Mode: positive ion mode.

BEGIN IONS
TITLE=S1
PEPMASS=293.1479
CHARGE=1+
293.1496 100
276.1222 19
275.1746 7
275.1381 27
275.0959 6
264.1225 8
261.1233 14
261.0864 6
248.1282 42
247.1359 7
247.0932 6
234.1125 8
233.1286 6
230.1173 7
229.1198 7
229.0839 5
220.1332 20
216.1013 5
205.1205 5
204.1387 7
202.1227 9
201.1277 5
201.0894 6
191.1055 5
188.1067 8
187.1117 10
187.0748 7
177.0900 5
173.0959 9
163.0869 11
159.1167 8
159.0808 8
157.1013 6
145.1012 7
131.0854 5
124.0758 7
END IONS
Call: Mass differences fit NH3 to 276.1222, H2O to 275.1381. Low-mass fragments fit 159.1167 C12H15+, 157.1013 C12H13+, 145.1012 C11H13+, 131.0854 C10H11+, 124.0758 C7H10NO+. Observed at 190 s.

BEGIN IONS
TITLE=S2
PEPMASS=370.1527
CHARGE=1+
370.1506 45 C18H20N5O4+ (precursor)
353.1606 52
353.1240 78 C18H17N4O4+
352.1774 35
352.1404 85 C18H18N5O3+
338.1241 70 C17H16N5O3+
335.1494 87
335.1125 100
334.1316 29
324.1452 33 C17H18N5O2+
320.1136 54 C17H14N5O2+
317.1388 55
317.1017 32
310.1290 45 C16H16N5O2+
307.1541 28
307.1179 63 C17H15N4O2+
306.1367 39
292.1191 53 C16H14N5O+
289.1433 53 C15H19N3O3+•
289.1073 54 C17H13N4O+
278.1034 33 C15H12N5O+
275.0917 34 C16H11N4O+
274.1097 30 C16H12N5+
271.1330 36
261.1131 30
260.0935 27 C15H10N5+
246.1118 30 C14H16NO3+
243.1019 37 C15H15O3+
232.0961 32 C13H14NO3+
229.1219 34 C15H17O2+
229.0857 35 C14H13O3+
215.1070 26 C14H15O2+
201.0907 29 C13H13O2+
187.1114 27 C13H15O+
185.0954 26 C13H13O+
173.0962 29 C12H13O+
END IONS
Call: Ion formula probably C18H20N5O4+. Observed at 199 s.

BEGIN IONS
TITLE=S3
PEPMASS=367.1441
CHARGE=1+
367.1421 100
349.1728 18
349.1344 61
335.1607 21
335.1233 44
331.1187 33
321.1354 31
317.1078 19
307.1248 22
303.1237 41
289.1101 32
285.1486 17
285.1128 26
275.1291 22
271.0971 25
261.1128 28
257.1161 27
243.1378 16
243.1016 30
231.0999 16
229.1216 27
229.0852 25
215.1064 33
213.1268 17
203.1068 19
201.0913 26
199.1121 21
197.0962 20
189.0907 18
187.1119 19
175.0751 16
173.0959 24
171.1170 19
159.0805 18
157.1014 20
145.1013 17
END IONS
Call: Mass differences fit H2O to 349.1344. Low-mass fragments fit 171.1170 C13H15+, 157.1014 C12H13+, 145.1013 C11H13+. Observed at 196 s.

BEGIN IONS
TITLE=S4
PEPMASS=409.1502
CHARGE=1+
409.1505 100 C20H25O9+ (precursor)
391.1409 47
377.1305 28
373.1711 16
373.1259 19
363.1472 18
359.1136 18 C19H19O7+
349.1319 19
345.1357 29
331.1209 25
327.1230 18 C19H19O5+
317.1391 16 C18H21O5+
317.1068 14
313.1079 21 C18H17O5+
303.1245 16
299.1286 17 C18H19O4+
285.1128 25 C17H17O4+
271.0963 20 C16H15O4+
267.1017 17 C17H15O3+
257.1164 21 C16H17O3+
257.0799 13 C15H13O4+
255.1379 14 C17H19O2+
253.1224 15 C17H17O2+
253.0862 13
243.1004 18
241.1227 15 C16H17O2+
239.1067 21 C16H15O2+
227.1065 13 C15H15O2+
225.0916 13 C15H13O2+
215.1059 13 C14H15O2+
211.1482 22 C16H19+
211.1127 18 C15H15O+
201.0902 16 C13H13O2+
197.0964 14 C14H13O+
171.1165 13 C13H15+
109.0647 13 C7H9O+
END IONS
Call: Likely formula C20H24O9 ([M+H]+, ion C20H25O9+). Observed at 201 s.

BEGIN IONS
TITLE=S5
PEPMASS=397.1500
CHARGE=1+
397.1513 100 C19H25O9+ (precursor)
380.1341 26
379.1434 55
365.1321 48
361.1289 50 C19H21O7+
351.1460 28
347.1179 29
337.1331 22
333.1345 45 C18H21O6+
319.1217 33
315.1233 44 C18H19O5+
305.1055 21
301.1075 44 C17H17O5+
291.1238 23 C16H19O5+
287.1283 31 C17H19O4+
283.0961 23 C17H15O4+
273.1121 46 C16H17O4+
269.1170 25 C17H17O3+
259.0952 33
255.1016 39 C16H15O3+
245.1171 27 C15H17O3+
243.1015 22 C15H15O3+
241.0853 30
231.1014 30 C14H15O3+
229.0861 22 C14H13O3+
227.1065 36 C15H15O2+
215.1061 24 C14H15O2+
213.0907 30 C14H13O2+
211.1118 23 C15H15O+
201.0913 23 C13H13O2+
199.1118 23 C14H15O+
199.0763 21 C13H11O2+
189.0905 23 C12H13O2+
185.0959 26 C13H13O+
175.0754 21 C11H11O2+
173.0963 21 C12H13O+
END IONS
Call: Likely formula C19H24O9 ([M+H]+, ion C19H25O9+). Observed at 192 s.

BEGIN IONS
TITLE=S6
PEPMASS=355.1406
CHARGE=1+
355.1372 64 C17H23O8+ (precursor)
337.1303 100
323.1208 46
320.1148 42
319.1551 34
319.1180 72 C17H19O6+
309.1353 41
305.1043 42
301.1070 36 C17H17O5+
291.1232 89 C16H19O5+
277.1085 64
273.1128 64 C16H17O4+
263.1274 36 C15H19O4+
259.0962 72 C15H15O4+
249.1109 42
245.1174 71 C15H17O3+
245.0809 37 C14H13O4+
235.0950 34
231.1015 83 C14H15O3+
217.1219 38 C14H17O2+
217.0858 53 C13H13O3+
215.1067 40 C14H15O2+
213.0912 44 C14H13O2+
205.0855 35 C12H13O3+
203.1065 62 C13H15O2+
189.0909 63 C12H13O2+
187.1117 43 C13H15O+
185.0962 45 C13H13O+
177.0909 35 C11H13O2+
175.1120 34 C12H15O+
175.0758 38 C11H11O2+
173.0964 40 C12H13O+
161.0959 40 C11H13O+
159.0805 34 C11H11O+
157.1011 42 C12H13+
109.0648 33 C7H9O+
END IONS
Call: Likely formula C17H22O8 ([M+H]+, ion C17H23O8+). Observed at 198 s.

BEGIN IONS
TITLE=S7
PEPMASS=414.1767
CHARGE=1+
397.1513 52
396.1689 22
382.1529 18
379.1405 100
379.1022 22
365.1249 22
361.1654 23
361.1282 68 C19H21O7+
351.1439 43 C18H23O7+
347.1128 31 C18H19O7+
343.1161 20
337.1286 21 C17H21O7+
333.1334 65 C18H21O6+
333.0967 18 C17H17O7+
329.1021 20 C18H17O6+
319.1182 37 C17H19O6+
315.1226 42 C18H19O5+
305.1388 20 C17H21O5+
305.1028 20 C16H17O6+
301.1076 42 C17H17O5+
291.1231 22 C16H19O5+
287.1278 25 C17H19O4+
287.0916 20 C16H15O5+
283.0965 20 C17H15O4+
277.1083 20 C15H17O5+
273.1125 46 C16H17O4+
259.0959 25
257.1168 20 C16H17O3+
255.1017 25 C16H15O3+
245.1181 22 C15H17O3+
231.1019 27 C14H15O3+
229.1222 23 C15H17O2+
227.1071 20 C15H15O2+
217.0867 20 C13H13O3+
213.0915 23 C14H13O2+
203.1065 22 C13H15O2+
END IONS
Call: Likely formula C19H24O9 ([M+NH4]+, ion C19H28NO9+). Observed at 201 s.

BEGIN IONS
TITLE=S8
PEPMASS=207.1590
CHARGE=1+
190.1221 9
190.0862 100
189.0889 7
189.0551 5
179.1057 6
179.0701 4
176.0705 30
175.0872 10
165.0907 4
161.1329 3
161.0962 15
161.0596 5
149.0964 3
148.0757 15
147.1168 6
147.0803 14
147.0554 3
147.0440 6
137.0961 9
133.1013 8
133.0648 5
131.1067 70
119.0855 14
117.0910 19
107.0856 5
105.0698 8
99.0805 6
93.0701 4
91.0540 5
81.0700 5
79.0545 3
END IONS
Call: Likely formula C10H22O4 ([M+H]+, ion C10H23O4+). Observed at 204 s.

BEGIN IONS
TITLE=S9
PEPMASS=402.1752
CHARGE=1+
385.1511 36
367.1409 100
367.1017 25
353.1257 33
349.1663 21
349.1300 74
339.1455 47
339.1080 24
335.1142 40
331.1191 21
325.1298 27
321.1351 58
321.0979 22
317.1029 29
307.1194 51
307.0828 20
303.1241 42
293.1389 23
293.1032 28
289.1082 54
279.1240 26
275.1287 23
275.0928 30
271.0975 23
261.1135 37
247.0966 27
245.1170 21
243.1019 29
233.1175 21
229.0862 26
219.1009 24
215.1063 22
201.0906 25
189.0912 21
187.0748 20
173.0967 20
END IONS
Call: Likely formula C18H24O9 ([M+NH4]+, ion C18H28NO9+). Observed at 204 s.

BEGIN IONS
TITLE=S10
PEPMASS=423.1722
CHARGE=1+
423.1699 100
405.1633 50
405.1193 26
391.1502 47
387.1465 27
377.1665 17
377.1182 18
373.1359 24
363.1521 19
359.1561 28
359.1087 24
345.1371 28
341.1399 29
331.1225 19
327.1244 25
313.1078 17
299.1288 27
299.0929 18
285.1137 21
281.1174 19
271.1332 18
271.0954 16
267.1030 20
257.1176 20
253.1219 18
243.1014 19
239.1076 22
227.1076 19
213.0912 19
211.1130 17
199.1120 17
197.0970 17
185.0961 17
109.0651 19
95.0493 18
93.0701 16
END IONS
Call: Reads as metal adduct ion. A better scan would help confirm this. Observed at 198 s.

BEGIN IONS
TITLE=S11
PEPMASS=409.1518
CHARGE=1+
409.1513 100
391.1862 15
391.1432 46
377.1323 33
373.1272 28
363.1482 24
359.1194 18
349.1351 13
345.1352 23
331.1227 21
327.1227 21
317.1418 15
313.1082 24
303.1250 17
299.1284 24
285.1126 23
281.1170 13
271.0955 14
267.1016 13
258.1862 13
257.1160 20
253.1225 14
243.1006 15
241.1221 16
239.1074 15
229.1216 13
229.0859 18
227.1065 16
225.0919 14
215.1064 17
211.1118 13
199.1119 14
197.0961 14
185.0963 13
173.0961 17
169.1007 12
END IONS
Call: Likely calcium adduct ion: CaC16H32NO6Cl+. Observed at 193 s.

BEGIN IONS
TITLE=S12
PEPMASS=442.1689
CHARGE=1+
425.1387 50
424.1602 23 C20H26NO9+
410.1448 22 C19H24NO9+
407.1724 29
407.1287 100
393.1123 22
392.1352 21 C19H22NO8+
389.1669 45 C17H27NO9+•
389.1160 46
379.1378 44 C19H23O8+
375.1508 22
375.1041 30
365.1226 26 C18H21O8+
361.1652 22
361.1287 54 C19H21O7+
347.1131 36 C18H19O7+
343.1550 28
343.1220 30
333.1348 21
329.1387 24 C19H21O5+
329.1019 45 C18H17O6+
319.1188 26 C17H19O6+
315.1234 32 C18H19O5+
301.1437 22 C18H21O4+
301.1073 37 C17H17O5+
297.1126 20 C18H17O4+
287.1288 24 C17H19O4+
283.1329 21 C18H19O3+
283.0960 25 C17H15O4+
273.1122 25 C16H17O4+
269.1172 23 C17H17O3+
255.1014 23
227.1073 29 C15H15O2+
215.1067 23 C14H15O2+
211.1118 21 C15H15O+
109.0648 23 C7H9O+
END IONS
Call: Ion formula C20H28NO10+; adduct and structure open. Observed at 202 s.

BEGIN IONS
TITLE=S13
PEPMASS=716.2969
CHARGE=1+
716.2911 3 C30H46N5O15+ (precursor)
684.2755 10
656.2793 7 C28H42N5O13+
624.2516 9 C27H38N5O12+
607.2247 3
430.1830 9 C18H28N3O9+
370.1612 9 C16H24N3O7+
353.1338 9
338.1345 3
304.1511 4
293.1132 4 C14H17N2O5+
287.1245 8 C12H19N2O6+
272.1244 3
270.0973 11 C12H16NO6+
269.1133 35 C12H17N2O5+
255.0976 34 C11H15N2O5+
237.0873 5 C11H13N2O4+
227.1029 18 C10H15N2O4+
210.0761 31 C10H12NO4+
209.0923 11 C10H13N2O3+
195.0764 7 C9H11N2O3+
182.0812 78 C9H12NO3+
161.0920 10 C6H13N2O3+
154.0863 3
150.0551 41 C8H8NO2+
144.0655 100 C6H10NO3+
122.0599 19 C7H8NO+
116.0706 6 C5H10NO2+
84.0445 29 C4H6NO+
END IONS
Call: Ion formula probably C30H46N5O15+. Observed at 197 s.

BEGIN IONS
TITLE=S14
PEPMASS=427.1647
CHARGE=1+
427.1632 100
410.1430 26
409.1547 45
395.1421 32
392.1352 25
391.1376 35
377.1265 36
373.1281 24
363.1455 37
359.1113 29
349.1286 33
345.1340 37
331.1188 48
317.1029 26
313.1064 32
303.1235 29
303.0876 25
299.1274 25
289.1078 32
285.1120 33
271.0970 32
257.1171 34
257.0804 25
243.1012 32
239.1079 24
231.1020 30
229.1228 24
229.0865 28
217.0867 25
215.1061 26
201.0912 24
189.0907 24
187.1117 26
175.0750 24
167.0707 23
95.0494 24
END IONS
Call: Likely calcium adduct ion: CaC16H34NO7Cl+. Observed at 199 s.

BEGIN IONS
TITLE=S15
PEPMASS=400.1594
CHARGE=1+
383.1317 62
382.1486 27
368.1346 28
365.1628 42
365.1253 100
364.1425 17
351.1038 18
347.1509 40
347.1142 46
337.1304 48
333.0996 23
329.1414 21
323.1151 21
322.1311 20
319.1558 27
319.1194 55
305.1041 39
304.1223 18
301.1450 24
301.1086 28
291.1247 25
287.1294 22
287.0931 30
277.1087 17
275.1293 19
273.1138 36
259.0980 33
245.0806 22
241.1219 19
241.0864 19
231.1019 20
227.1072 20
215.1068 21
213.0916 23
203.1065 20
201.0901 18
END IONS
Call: Ion formula probably C18H26NO9+. A better scan would help confirm this. Observed at 190 s.

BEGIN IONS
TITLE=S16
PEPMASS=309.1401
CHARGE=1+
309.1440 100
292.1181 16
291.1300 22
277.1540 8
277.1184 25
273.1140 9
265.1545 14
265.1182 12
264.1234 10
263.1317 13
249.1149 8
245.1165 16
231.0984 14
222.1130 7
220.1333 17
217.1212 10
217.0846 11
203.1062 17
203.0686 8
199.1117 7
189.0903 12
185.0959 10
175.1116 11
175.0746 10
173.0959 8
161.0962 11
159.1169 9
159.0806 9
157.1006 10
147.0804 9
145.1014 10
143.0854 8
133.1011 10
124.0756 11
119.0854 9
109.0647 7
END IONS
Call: Mass differences fit H2O to 291.1300. Low-mass fragments fit 157.1006 C12H13+, 145.1014 C11H13+, 143.0854 C11H11+, 124.0756 C7H10NO+, 119.0854 C9H11+, 109.0647 C7H9O+. Observed at 196 s.

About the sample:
Source given for the study: environmental samples
MS platform: Q Exactive
Preparation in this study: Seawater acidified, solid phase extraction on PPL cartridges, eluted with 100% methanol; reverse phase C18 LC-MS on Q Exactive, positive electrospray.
Extract: solid phase extraction (PPL), methanol
Material: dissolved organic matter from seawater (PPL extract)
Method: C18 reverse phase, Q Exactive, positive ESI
Project: Lab ETNP 2017 and 2018
MassIVE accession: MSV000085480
